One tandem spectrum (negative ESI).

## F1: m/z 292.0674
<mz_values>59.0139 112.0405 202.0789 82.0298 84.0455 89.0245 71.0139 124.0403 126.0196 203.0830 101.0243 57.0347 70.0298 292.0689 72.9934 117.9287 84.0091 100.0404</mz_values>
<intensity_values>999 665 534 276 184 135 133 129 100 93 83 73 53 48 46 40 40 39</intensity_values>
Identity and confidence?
By mass alone: 126.0196 C5H4NO3-, 124.0403 C6H6NO2-, 112.0405 C5H6NO2-, 101.0243 C4H5O3-, 89.0245 C3H5O3-, 84.0455 C4H6NO-, 82.0298 C4H4NO-, 71.0139 C3H3O2-, 70.0298 C3H4NO-, 59.0139 C2H3O2-, 57.0347 C3H5O-. Observed at 1.2 min. Collision energy 40.

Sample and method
MS platform: Thermo Orbitrap Exploris 240
Run type: pooled QC
Sample metadata: chromatography: HILIC; Acquity BEH (50 mm length × 2.1 mm i.d. 1.7 µm particle size); tissue factor: Pooled Sample; treatment factor: No Treatment; material: Plant
Study: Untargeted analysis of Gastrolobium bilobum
